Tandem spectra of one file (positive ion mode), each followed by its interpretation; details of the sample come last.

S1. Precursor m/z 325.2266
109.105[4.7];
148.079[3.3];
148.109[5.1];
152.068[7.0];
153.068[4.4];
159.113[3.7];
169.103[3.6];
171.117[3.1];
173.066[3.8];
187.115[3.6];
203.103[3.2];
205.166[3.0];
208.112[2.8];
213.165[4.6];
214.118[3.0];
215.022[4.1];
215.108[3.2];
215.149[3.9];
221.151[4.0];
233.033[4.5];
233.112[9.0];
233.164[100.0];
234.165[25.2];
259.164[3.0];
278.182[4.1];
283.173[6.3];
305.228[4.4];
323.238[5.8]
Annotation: Ion formula probably C21H29N2O+. Class: Carboxylic acids and derivatives. It comes off at 251 s.
Annotated peaks: 233.164: C14H21N2O+ (loss of C7H8)

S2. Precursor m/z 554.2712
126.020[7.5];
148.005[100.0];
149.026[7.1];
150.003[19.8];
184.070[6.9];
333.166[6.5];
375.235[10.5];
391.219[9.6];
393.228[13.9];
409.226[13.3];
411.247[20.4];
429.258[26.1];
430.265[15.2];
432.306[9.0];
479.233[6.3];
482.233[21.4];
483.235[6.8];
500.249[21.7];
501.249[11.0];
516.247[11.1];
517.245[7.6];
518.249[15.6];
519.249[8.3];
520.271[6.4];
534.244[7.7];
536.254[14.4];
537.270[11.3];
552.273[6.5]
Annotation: Ion formula probably C26H45NNaO8S+. Class: Steroids and steroid derivatives. It comes off at 213 s.
Annotated peaks: 148.005: C2H7NNaO3S+ | 150.003: C3H4NO6+ | 333.166: C17H26NaO5+ | 409.226: C19H37O7S+ (loss of C7H8NNaO) | 429.258: C24H38NaO5+ (loss of C2H7NO3S) | 430.265: C22H40NO5S+ (loss of C4H5NaO3) | 432.306: C24H43NNaO4+ (loss of C2H2O4S) | 537.270: C26H44NNaO7S+•

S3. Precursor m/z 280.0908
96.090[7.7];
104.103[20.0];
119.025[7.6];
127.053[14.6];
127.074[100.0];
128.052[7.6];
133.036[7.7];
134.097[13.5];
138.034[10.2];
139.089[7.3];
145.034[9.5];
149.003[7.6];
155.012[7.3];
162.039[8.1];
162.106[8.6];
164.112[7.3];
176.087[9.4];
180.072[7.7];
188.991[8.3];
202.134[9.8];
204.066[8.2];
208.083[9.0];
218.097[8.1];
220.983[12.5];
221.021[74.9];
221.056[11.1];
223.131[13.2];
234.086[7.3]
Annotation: Ion formula probably C8H20NNaO6P+. This scan alone may not settle the call. It comes off at 18 s.

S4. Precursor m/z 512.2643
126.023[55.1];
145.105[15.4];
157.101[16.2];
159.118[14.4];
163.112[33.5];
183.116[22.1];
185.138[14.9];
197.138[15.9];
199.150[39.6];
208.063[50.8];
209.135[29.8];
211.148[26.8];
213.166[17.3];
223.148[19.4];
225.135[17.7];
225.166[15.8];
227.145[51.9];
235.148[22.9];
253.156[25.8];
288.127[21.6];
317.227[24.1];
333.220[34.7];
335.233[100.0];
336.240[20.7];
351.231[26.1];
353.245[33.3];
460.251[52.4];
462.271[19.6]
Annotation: Ion formula probably C26H42NO7S+. Class: Steroids and steroid derivatives. It comes off at 204 s.
Annotated peaks: 126.023: C2H8NO3S+ | 145.105: C8H17S+ | 157.101: C12H13+ | 163.112: C11H15O+ | 183.116: C14H15+ | 208.063: C7H14NO4S+ | 209.135: C13H21S+ | 211.148: C16H19+ | 213.166: C13H25S+ | 223.148: C17H19+ | 225.135: C12H19NO3+• | 225.166: C14H25S+ | 227.145: C13H23OS+ | 235.148: C18H19+ | 288.127: C13H22NO4S+ | 333.220: C24H29O+ (loss of C2H13NO6S) | 336.240: C16H34NO6+ (loss of C10H8OS) | 351.231: C24H31O2+ (loss of C2H11NO5S) | 353.245: C24H33O2+ (loss of C2H9NO5S)

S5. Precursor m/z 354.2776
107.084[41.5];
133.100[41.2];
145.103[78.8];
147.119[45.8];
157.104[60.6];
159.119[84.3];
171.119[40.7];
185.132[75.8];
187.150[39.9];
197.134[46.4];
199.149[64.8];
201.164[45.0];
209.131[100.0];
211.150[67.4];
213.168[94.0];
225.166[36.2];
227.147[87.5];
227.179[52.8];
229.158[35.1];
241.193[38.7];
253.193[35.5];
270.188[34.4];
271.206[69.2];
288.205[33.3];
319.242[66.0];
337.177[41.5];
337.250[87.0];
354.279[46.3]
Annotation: Ion formula probably C24H36NO+. It comes off at 275 s.

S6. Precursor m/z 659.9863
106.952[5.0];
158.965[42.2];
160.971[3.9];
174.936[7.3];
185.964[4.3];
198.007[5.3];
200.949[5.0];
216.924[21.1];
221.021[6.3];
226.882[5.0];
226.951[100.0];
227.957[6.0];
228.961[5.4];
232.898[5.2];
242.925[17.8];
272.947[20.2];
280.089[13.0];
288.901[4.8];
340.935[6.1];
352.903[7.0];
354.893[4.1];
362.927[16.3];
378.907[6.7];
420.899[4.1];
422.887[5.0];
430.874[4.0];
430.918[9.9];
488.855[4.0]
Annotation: Reads as inorganic or metal-containing ion. This scan alone may not settle the call. It comes off at 14 s.

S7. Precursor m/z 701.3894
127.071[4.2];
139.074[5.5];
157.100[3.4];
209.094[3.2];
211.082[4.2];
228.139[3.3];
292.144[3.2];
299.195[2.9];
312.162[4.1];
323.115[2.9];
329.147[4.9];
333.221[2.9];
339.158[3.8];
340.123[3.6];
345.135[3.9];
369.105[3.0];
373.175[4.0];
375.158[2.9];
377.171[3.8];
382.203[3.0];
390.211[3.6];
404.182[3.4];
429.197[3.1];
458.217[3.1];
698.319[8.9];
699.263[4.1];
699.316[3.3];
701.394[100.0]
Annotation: Ion formula probably C30H62NaO16+. Another ion of the same compound would help confirm this. It comes off at 205 s.

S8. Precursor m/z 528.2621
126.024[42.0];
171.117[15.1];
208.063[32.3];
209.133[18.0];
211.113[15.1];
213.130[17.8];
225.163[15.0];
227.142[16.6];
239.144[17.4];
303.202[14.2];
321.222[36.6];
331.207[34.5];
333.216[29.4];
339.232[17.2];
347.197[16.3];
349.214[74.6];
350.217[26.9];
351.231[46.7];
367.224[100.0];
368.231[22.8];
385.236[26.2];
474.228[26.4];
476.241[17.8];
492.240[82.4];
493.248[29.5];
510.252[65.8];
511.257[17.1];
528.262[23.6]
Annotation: Ion formula probably C26H42NO8S+. Class: Steroids and steroid derivatives. It comes off at 209 s.
Annotated peaks: 171.117: C13H15+ | 208.063: C7H14NO4S+ | 209.133: C16H17+ | 213.130: C12H21OS+ | 225.163: C17H21+ | 227.142: C16H19O+ | 239.144: C17H19O+ | 339.232: C23H31O2+ (loss of C3H11NO6S) | 349.214: C24H29O2+ (loss of C2H13NO6S) | 351.231: C24H31O2+ (loss of C2H11NO6S) | 367.224: C24H31O3+ (loss of C2H11NO5S) | 385.236: C24H33O4+ (loss of C2H9NO4S) | 476.241: C23H40O8S+• | 492.240: C26H38NO6S+ (loss of 2 H2O) | 493.248: C26H39NO6S+• | 510.252: C26H40NO7S+ (loss of H2O) | 528.262: C26H42NO8S+ precursor

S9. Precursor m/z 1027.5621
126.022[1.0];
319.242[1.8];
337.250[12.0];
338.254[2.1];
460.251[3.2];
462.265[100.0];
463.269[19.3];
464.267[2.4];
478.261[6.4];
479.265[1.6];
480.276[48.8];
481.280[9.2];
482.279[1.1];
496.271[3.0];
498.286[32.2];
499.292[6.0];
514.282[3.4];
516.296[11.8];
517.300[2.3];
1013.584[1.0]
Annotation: Ion formula probably C52H87N2O14S2+. Class: Steroids and steroid derivatives. It comes off at 235 s.

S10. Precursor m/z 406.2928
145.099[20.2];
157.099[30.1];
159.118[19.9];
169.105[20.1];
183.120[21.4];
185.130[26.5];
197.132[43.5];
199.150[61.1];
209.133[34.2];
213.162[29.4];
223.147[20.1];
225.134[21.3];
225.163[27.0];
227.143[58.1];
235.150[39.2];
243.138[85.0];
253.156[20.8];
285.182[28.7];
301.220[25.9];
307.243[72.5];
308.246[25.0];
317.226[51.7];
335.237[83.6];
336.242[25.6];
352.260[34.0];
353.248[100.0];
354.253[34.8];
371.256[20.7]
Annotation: Ion formula probably C24H40NO4+. This scan alone may not settle the call. It comes off at 258 s.

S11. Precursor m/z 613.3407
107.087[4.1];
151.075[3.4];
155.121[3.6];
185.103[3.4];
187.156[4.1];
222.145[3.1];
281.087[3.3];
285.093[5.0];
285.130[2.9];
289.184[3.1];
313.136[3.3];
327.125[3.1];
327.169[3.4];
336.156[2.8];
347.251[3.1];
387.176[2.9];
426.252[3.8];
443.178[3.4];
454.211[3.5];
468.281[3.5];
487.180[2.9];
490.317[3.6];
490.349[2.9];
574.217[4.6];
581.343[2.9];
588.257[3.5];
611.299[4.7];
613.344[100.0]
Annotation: Ion formula probably C26H54NaO14+. Another ion of the same compound would help confirm this. It comes off at 198 s.

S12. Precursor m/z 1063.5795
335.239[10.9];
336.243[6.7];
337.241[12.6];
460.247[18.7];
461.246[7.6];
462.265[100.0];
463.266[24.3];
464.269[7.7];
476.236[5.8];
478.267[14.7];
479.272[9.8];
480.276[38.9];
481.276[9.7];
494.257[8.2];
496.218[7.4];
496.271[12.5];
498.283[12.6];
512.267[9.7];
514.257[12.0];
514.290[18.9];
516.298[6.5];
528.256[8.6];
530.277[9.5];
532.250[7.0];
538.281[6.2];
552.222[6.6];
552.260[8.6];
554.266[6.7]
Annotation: Ion C52H91N2O16S2+, likely [2M+H]+ of C26H45NO8S; structure open. Another ion of the same compound would help confirm this. It comes off at 231 s.
Annotated peaks: 337.241: C17H37O4S+ | 460.247: C29H34NO4+

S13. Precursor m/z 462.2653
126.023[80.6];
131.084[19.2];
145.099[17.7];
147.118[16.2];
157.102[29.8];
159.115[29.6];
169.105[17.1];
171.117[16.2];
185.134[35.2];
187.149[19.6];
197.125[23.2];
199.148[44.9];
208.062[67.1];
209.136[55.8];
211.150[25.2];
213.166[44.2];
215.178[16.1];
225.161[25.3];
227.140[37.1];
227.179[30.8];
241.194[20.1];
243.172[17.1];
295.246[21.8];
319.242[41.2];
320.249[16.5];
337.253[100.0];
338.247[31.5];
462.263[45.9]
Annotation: Ion formula probably C26H40NO4S+. It comes off at 232 s.
Annotated peaks: 131.084: C10H11+ | 169.105: C10H17S+ | 171.117: C13H15+ | 187.149: C14H19+ | 199.148: C15H19+ | 209.136: C13H21S+ | 211.150: C16H19+ | 213.166: C13H25S+ | 215.178: C16H23+ | 227.179: C17H23+ | 241.194: C18H25+ | 295.246: C19H35S+ (loss of C7H5NO4) | 319.242: C24H31+ (loss of C2H9NO4S) | 320.249: C24H32+• | 337.253: C24H33O+ (loss of C2H7NO3S) | 338.247: C23H32NO+ (loss of C3H8O3S)

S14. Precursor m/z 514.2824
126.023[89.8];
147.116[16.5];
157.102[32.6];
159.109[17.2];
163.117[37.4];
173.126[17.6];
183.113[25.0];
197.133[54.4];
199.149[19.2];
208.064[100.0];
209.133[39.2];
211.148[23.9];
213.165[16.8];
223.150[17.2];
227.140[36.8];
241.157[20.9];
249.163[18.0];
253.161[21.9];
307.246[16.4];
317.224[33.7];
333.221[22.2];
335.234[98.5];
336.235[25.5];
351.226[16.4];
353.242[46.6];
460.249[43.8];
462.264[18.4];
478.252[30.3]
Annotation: Ion C26H44NO7S+, likely [M+H]+ of C26H43NO7S; structure open. Class: Steroids and steroid derivatives. It comes off at 219 s.
Annotated peaks: 126.023: C2H8NO3S+ | 147.116: C11H15+ | 157.102: C12H13+ | 197.133: C15H17+ | 199.149: C15H19+ | 208.064: C7H14NO4S+ | 209.133: C16H17+ | 211.148: C16H19+ | 213.165: C16H21+ | 223.150: C17H19+ | 241.157: C17H21O+ | 249.163: C19H21+ | 253.161: C15H25OS+ | 333.221: C24H29O+ (loss of C2H15NO6S) | 460.249: C26H38NO4S+ (loss of 3 H2O)
Possible structures for C26H43NO7S [M+H]+ (probability): 7-oxo-taurodeoxycholate, CC(CCC(=O)NCCS(=O)(=O)O)C1CCC2C3C(=O)CC4CC(O)CCC4(C)C3CC(O)C12C: 49% | CC(CCC(=O)NCCS(=O)(=O)O)C1CCC23C4C(CC(O)C12C)C1(C)CCC(O)CC1CC43O: 3% | other: 48%

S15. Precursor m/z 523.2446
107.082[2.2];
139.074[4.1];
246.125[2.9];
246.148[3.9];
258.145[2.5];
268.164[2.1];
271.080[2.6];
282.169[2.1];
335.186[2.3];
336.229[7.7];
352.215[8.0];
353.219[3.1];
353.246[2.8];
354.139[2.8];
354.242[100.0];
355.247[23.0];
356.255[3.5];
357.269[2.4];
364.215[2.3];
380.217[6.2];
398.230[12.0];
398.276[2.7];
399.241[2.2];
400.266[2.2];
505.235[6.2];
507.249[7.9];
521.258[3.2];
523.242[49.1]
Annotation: Formula candidates: C27H40O8P+ (score 0.52, explains 93%). The first would be C27H39O8P as [M+H]+. Under C27H40O8P+: main product ions: 505.235 C27H38O7P+, 139.074 C8H11O2+. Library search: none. It comes off at 176 s.

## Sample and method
Source given for the study: animalia
MS platform: maXis
Preparation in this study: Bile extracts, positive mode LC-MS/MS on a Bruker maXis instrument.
Method: positive mode LC-MS/MS, maXis
Material: bile
Project: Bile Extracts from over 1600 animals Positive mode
